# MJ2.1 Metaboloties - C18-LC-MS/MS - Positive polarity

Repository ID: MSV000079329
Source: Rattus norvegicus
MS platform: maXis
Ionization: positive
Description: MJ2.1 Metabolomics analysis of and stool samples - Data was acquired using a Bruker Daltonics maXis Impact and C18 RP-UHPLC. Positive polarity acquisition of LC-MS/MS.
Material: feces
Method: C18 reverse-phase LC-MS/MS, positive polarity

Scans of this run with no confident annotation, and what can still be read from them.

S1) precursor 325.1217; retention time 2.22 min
picco 59.0608: 7 C2H7N2+
picco 70.0656: 11 C4H8N+
picco 72.0812: 9 C4H10N+
picco 84.0809: 29 C5H10N+
picco 86.0966: 30 C5H12N+
picco 100.0388: 7 C4H6NO2+
picco 107.0493: 11 C7H7O+
picco 111.0808: 6 C7H11O+
picco 116.0705: 13 C5H10NO2+
picco 128.0527: 83 C6H10NS+
picco 129.1023: 13 C6H13N2O+
picco 152.0704: 9 C8H10NO2+
picco 174.0583: 100 C7H12NO2S+
picco 179.8635: 6
picco 247.0538: 8 C12H11N2O2S+ loss of C3H10O2
picco 248.0522: 9
picco 279.1140: 10
picco 296.1961: 9
picco 306.0468: 8
picco 325.1208: 79 C15H21N2O4S+ (precursor)
Interpretation: Best ion formula, uncertain: C15H21N2O4S+.

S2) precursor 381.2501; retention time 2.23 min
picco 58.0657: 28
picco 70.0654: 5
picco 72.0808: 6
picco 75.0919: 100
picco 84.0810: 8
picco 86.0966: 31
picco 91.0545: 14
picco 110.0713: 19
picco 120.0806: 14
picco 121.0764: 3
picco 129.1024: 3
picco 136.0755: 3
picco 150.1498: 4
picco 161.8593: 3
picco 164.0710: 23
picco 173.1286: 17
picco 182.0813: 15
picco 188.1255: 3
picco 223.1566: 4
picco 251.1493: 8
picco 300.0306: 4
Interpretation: Small ions: 173.1286 C8H17N2O2+, 120.0806 C8H10N+, 110.0713 C5H8N3+, 91.0545 C7H7+, 86.0966 C5H12N+, 84.0810 C5H10N+, 75.0919 C3H11N2+, 72.0808 C4H10N+, 70.0654 C4H8N+, 58.0657 C3H8N+. Candidate ion formulas, none certain: C19H33N4O4+ (score 0.22, explains 89%).

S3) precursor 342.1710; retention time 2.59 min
picco 58.0656: 48 C3H8N+
picco 59.0495: 3 C3H7O+
picco 63.9762: 2
picco 70.0654: 20 C4H8N+
picco 72.0810: 7 C4H10N+
picco 84.0809: 14 C5H10N+
picco 86.0965: 43 C5H12N+
picco 89.0597: 6
picco 98.0861: 3
picco 105.0333: 3 C7H5O+
picco 110.0713: 4
picco 116.0705: 35 C5H10NO2+
picco 129.1024: 3
picco 132.1017: 3 C6H14NO2+
picco 136.0750: 3 C8H10NO+
picco 163.0748: 3 C10H11O2+
picco 195.1230: 4
picco 199.1805: 14
picco 200.1072: 4 C13H14NO+
picco 259.9226: 4
picco 265.0856: 39 C17H13O3+ loss of C3H11NO
picco 282.0884: 6 C17H14O4+•
picco 287.1392: 7
picco 297.1123: 56 C18H17O4+ loss of C2H7N
picco 298.1154: 4
picco 336.8479: 3
picco 342.1707: 100 C20H24NO4+ (precursor)
Interpretation: Ion formula C20H24NO4+; adduct and structure open.
Chance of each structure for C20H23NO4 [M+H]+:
  Magnoflorine, COc1cc2c3c(c1[O-])-c1c(ccc(OC)c1O)CC3[N+](C)(C)CC2 (30%)
  something else (70%)

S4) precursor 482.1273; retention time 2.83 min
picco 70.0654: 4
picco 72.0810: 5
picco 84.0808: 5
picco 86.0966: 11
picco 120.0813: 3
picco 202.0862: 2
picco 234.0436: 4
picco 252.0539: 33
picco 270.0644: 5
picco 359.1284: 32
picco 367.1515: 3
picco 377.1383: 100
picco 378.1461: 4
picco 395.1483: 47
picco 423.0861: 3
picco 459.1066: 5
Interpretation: Candidate ion formulas, none certain: C25H24NO7S+ (score 0.56, explains 90%). If C25H24NO7S+: assigned ions: 395.1483 C23H23O6+, 377.1383 C23H21O5+, 359.1284 C23H19O4+, 252.0539 C8H14NO6S+, 234.0436 C8H12NO5S+, 86.0966 C5H12N+, 84.0808 C5H10N+, 72.0810 C4H10N+.

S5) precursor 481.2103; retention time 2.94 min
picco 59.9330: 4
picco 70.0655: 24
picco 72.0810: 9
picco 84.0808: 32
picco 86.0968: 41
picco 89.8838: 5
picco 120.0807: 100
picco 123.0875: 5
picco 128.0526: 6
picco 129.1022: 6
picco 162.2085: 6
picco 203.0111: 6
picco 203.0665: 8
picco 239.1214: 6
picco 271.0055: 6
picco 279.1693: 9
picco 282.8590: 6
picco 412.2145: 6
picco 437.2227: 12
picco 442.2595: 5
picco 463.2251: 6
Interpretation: Small ions: 129.1022 C6H13N2O+, 120.0807 C8H10N+, 86.0968 C5H12N+, 84.0808 C5H10N+, 72.0810 C4H10N+, 70.0655 C4H8N+.

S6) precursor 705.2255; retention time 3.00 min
picco 59.0609: 5 C2H7N2+
picco 70.0655: 3
picco 91.0542: 2
picco 100.0394: 7 C4H6NO2+
picco 114.0374: 5 C5H8NS+
picco 128.0529: 45 C6H10NS+
picco 136.0759: 12 C8H10NO+
picco 146.0633: 8 C6H12NOS+
picco 160.0428: 100 C6H10NO2S+
picco 174.0585: 91 C7H12NO2S+
picco 177.1025: 12 C10H13N2O+
picco 189.0684: 2
picco 217.0639: 11
picco 263.1216: 16 C14H19N2OS+
picco 309.1262: 84
picco 310.1288: 6
picco 335.1049: 3
picco 353.1174: 30
Interpretation: Best ion formula, uncertain: C32H41N4O10S2+.
Chance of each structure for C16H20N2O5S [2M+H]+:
  Benzylpenicilloic acid, CC1(C)SC(C(NC(=O)Cc2ccccc2)C(=O)O)NC1C(=O)O (30%)
  something else (70%)

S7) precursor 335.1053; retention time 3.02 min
picco 70.0654: 42 C4H8N+
picco 72.0811: 8 C4H10N+
picco 81.0702: 17 C6H9+
picco 83.0855: 8 C6H11+
picco 86.0965: 29 C5H12N+
picco 91.0541: 35 C7H7+
picco 93.0698: 16 C7H9+
picco 109.1012: 19 C8H13+
picco 116.0709: 30 C5H10NO2+
picco 120.0807: 33 C8H10N+
picco 124.0756: 9 C7H10NO+
picco 126.0911: 8 C7H12NO+
picco 143.1181: 37
picco 148.0757: 19 C9H10NO+
picco 160.0433: 8 C6H10NO2S+
picco 166.0866: 38 C9H12NO2+
picco 176.0707: 10 C10H10NO2+
picco 180.1021: 45 C10H14NO2+
picco 194.0811: 40 C10H12NO3+
picco 210.1127: 75 C11H16NO3+
picco 217.0641: 100 C8H13N2O3S+
picco 220.0427: 49 C11H10NO2S+
picco 274.1547: 27
picco 280.2622: 22
picco 316.1648: 22
picco 316.2844: 18
picco 317.1730: 10
picco 317.2866: 10
Interpretation: [M+H]+ of C16H18N2O4S; probably Penicillin G, CC1(C)SC2C(NC(=O)Cc3ccccc3)C(=O)N2C1C(=O)O or a near isomer.
Chance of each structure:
  Penicillin G, CC1(C)SC2C(NC(=O)Cc3ccccc3)C(=O)N2C1C(=O)O as [M+H]+ (80%)
  CC1(C)SC(C2N=C(Cc3ccccc3)OC2=O)NC1C(=O)O as [M+H]+ (5%)
  CC1(C)C(C(=O)O)N2C(=O)C(NC(=O)Cc3ccccc3)C2[SH]1O as [M+H-H2O]+ (4%)
  something else (11%)

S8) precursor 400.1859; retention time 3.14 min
picco 70.0654: 9 C4H8N+
picco 71.0858: 9 C5H11+
picco 72.0812: 27 C4H10N+
picco 81.0700: 7 C6H9+
picco 83.0853: 12 C6H11+
picco 86.0964: 25 C5H12N+
picco 87.0440: 8 C4H7O2+
picco 87.0553: 8 C3H7N2O+
picco 89.0600: 49
picco 99.0437: 7 C5H7O2+
picco 103.0390: 32 C4H7O3+
picco 112.0757: 24 C6H10NO+
picco 116.0707: 11 C5H10NO2+
picco 120.0808: 48 C8H10N+
picco 121.1015: 7 C9H13+
picco 126.0913: 39 C7H12NO+
picco 129.0549: 9 C6H9O3+
picco 131.0855: 7 C10H11+
picco 133.0860: 13
picco 133.1005: 6 C10H13+
picco 140.8803: 7
picco 166.0871: 8 C9H12NO2+
picco 168.0661: 7 C8H10NO3+
picco 177.1114: 7
picco 207.1126: 100 C11H15N2O2+
picco 235.1077: 12 C12H15N2O3+
picco 237.1596: 26 C13H21N2O2+
picco 339.1578: 8
Interpretation: Best ion formula, uncertain: C21H26N3O5+.
Chance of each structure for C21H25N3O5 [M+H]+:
  Ser-Phe-Phe, NC(CO)C(=O)NC(Cc1ccccc1)C(=O)NC(Cc1ccccc1)C(=O)O (39%)
  Ala-Tyr-Phe, CC(N)C(=O)NC(Cc1ccc(O)cc1)C(=O)NC(Cc1ccccc1)C(=O)O (6%)
  something else (55%)

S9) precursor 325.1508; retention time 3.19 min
picco 55.0548: 6 C4H7+
picco 69.0701: 8 C5H9+
picco 79.0545: 8 C6H7+
picco 81.0702: 8 C6H9+
picco 84.0807: 13 C5H10N+
picco 86.0965: 12 C5H12N+
picco 93.0702: 8 C7H9+
picco 95.0857: 12 C7H11+
picco 120.0811: 12 C8H10N+
picco 126.0915: 13 C7H12NO+
picco 136.0757: 9 C8H10NO+
picco 152.9225: 7
picco 164.0707: 100 C9H10NO2+
picco 179.7932: 7
picco 182.0809: 65 C9H12NO3+
picco 202.0844: 55 C10H13NNaO2+
picco 261.0413: 92
picco 280.0046: 8
picco 284.0565: 7
picco 289.1801: 10
picco 290.1383: 12
picco 307.1887: 8
picco 308.1510: 10 C17H21N2NaO2+•
picco 325.1546: 11 C17H22N2NaO3+ (precursor)
Interpretation: Best ion formula, uncertain: C17H22N2NaO3+. Another ion of the same compound would help confirm this.

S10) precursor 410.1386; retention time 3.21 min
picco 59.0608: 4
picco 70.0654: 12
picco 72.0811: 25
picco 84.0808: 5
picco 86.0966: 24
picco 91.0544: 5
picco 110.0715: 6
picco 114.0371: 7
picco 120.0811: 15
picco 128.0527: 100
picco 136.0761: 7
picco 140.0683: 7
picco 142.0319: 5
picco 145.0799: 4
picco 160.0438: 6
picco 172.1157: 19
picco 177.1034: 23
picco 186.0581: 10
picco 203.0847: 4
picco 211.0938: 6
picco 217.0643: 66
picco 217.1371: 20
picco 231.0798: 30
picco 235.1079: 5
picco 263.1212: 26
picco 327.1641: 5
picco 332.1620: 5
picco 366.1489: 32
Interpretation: Precursor loses CO2 to 366.1489. Small ions: 136.0761 C8H10NO+, 120.0811 C8H10N+, 86.0966 C5H12N+, 72.0811 C4H10N+, 70.0654 C4H8N+.

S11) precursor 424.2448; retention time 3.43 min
picco 55.0548: 9 C4H7+
picco 70.0654: 11 C4H8N+
picco 72.0810: 47 C4H10N+
picco 81.0700: 25 C6H9+
picco 86.0963: 15 C5H12N+
picco 93.0696: 9 C7H9+
picco 95.0854: 10 C7H11+
picco 97.0646: 7 C6H9O+
picco 107.0855: 10 C8H11+
picco 109.1011: 9 C8H13+
picco 118.0861: 52 C5H12NO2+
picco 120.0813: 11 C8H10N+
picco 121.1011: 11 C9H13+
picco 133.1010: 8 C10H13+
picco 136.0764: 9 C8H10NO+
picco 157.1014: 7 C12H13+
picco 159.1175: 7 C12H15+
picco 164.0706: 100 C9H10NO2+
picco 180.1021: 15 C10H14NO2+
picco 181.1062: 8
picco 182.0810: 88 C9H12NO3+
picco 229.1572: 7 C14H22NaO+
picco 351.2318: 7 C24H31O2+ loss of H4NNaO2
picco 353.2480: 10 C24H33O2+ loss of H2NNaO2
Interpretation: Best ion formula, uncertain: C24H35NNaO4+. Another ion of the same compound would help confirm this.

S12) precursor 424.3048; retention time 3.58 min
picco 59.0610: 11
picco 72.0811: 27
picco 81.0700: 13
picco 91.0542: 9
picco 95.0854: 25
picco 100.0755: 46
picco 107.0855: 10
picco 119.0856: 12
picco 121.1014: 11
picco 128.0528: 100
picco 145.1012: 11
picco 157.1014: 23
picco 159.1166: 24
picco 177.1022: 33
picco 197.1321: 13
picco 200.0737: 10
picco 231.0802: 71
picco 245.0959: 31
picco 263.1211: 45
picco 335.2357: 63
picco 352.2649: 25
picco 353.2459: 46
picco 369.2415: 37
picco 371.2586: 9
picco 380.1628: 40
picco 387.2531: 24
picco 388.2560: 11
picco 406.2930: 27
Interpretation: Best ion formula, uncertain: C24H42NO5+.

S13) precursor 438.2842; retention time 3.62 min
picco 70.0654: 10
picco 83.0857: 13 C6H11+
picco 85.0651: 11 C5H9O+
picco 86.0965: 70
picco 93.0697: 15 C7H9+
picco 95.0855: 17 C7H11+
picco 105.0700: 11 C8H9+
picco 107.0854: 13 C8H11+
picco 121.1013: 12 C9H13+
picco 132.1020: 57
picco 133.1010: 12 C10H13+
picco 145.1017: 12 C11H13+
picco 147.1168: 11 C11H15+
picco 157.1009: 10 C12H13+
picco 159.1166: 10 C12H15+
picco 161.0964: 27 C11H13O+
picco 164.0707: 100 C9H10NO2+
picco 175.1109: 12 C12H15O+
picco 182.0809: 100 C9H12NO3+
picco 207.1380: 16 C13H19O2+
picco 295.2025: 10
picco 367.2269: 39 C24H31O3+ loss of H9NO3
picco 384.2263: 10
picco 385.2372: 73 C24H33O4+ loss of 2 H2O + NH3
picco 391.1776: 16
picco 401.2324: 12
picco 403.2454: 51
picco 421.2610: 65
Interpretation: Best ion formula, uncertain: C24H40NO6+.

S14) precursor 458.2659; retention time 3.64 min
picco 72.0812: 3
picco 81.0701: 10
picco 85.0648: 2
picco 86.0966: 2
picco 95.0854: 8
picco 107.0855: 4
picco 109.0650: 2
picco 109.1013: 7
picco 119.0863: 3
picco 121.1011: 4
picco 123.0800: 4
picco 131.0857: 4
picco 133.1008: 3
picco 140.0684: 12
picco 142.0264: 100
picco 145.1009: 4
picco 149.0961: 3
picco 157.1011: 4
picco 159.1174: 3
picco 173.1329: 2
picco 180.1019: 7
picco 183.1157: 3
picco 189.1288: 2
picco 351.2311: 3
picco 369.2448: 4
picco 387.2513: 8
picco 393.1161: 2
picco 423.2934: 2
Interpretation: Small ions: 109.1013 C8H13+, 95.0854 C7H11+, 81.0701 C6H9+.

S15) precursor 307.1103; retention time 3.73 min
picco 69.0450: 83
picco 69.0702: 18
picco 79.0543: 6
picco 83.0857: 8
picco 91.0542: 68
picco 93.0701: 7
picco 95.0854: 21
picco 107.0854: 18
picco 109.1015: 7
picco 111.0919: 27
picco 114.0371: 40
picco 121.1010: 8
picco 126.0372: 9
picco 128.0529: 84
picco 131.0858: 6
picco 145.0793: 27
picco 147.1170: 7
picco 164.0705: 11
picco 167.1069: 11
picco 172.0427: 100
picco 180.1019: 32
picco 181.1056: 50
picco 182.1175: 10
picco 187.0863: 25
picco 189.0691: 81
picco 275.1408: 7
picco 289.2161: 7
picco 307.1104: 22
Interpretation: Small ions: 147.1170 C11H15+, 131.0858 C10H11+, 121.1010 C9H13+, 111.0919 C6H11N2+, 109.1015 C8H13+, 107.0854 C8H11+, 95.0854 C7H11+, 93.0701 C7H9+, 91.0542 C7H7+, 83.0857 C6H11+, 79.0543 C6H7+, 69.0702 C5H9+, 69.0450 C3H5N2+. Candidate ion formulas, none certain: C15H19N2O3S+ (score 0.39, explains 94%).

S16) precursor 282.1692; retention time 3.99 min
picco 60.0449: 15
picco 69.0702: 6 C5H9+
picco 81.0703: 14 C6H9+
picco 95.0856: 14 C7H11+
picco 99.0442: 6 C5H7O2+
picco 105.0700: 5 C8H9+
picco 109.1015: 5 C8H13+
picco 119.0857: 7 C9H11+
picco 131.0857: 16 C10H11+
picco 133.1015: 5 C10H13+
picco 143.0859: 5 C11H11+
picco 159.1170: 5 C12H15+
picco 169.1013: 6 C13H13+
picco 173.1316: 5 C13H17+
picco 181.1012: 5 C14H13+
picco 187.1112: 8 C13H15O+ loss of C2H9NO3
picco 189.0897: 6
picco 195.1168: 8
picco 203.1065: 5 C13H15O2+ loss of C2H9NO2
picco 221.1007: 5
picco 229.1216: 30 C15H17O2+ loss of 2 H2O + NH3
picco 231.1146: 5
picco 237.1640: 36
picco 239.1119: 7
picco 243.1322: 7
picco 247.1331: 100 C15H19O3+ loss of H2O + NH3
picco 265.1558: 7
picco 266.0666: 6
Interpretation: Likely formula C15H20O4 ([M+NH4]+, ion C15H24NO4+).

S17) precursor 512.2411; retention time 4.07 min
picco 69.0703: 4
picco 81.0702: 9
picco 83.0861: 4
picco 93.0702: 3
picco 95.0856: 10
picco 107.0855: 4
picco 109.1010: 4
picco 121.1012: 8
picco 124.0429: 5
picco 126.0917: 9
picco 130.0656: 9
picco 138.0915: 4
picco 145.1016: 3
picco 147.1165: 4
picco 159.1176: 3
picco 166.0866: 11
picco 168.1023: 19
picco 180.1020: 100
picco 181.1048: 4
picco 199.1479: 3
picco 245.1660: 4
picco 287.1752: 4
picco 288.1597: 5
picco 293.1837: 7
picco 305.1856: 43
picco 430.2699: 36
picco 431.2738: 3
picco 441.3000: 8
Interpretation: Small ions: 130.0656 C9H8N+, 126.0917 C7H12NO+, 121.1012 C9H13+, 95.0856 C7H11+, 81.0702 C6H9+.

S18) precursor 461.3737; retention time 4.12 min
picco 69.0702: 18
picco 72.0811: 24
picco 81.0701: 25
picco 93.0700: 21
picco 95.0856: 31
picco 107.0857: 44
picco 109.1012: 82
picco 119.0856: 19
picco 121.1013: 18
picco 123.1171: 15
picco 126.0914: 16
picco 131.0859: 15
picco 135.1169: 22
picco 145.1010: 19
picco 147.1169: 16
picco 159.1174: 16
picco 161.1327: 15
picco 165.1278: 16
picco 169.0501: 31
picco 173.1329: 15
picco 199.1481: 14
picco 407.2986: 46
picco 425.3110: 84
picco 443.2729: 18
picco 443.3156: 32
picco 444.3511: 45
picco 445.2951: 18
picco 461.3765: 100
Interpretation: Small ions: 173.1329 C13H17+, 165.1278 C11H17O+, 161.1327 C12H17+, 159.1174 C12H15+, 147.1169 C11H15+, 145.1010 C11H13+, 135.1169 C10H15+, 131.0859 C10H11+, 126.0914 C7H12NO+, 123.1171 C9H15+, 121.1013 C9H13+, 119.0856 C9H11+, 109.1012 C8H13+, 107.0857 C8H11+, 95.0856 C7H11+, 93.0700 C7H9+, 81.0701 C6H9+, 72.0811 C4H10N+, 69.0702 C5H9+.

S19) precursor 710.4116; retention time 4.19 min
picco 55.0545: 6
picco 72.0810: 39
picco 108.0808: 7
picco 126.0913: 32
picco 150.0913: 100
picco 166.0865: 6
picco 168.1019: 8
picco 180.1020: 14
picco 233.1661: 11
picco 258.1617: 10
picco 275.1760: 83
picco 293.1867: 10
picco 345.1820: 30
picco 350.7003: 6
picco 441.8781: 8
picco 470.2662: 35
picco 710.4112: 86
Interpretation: Small ions: 126.0913 C7H12NO+, 108.0808 C7H10N+, 72.0810 C4H10N+, 55.0545 C4H7+.
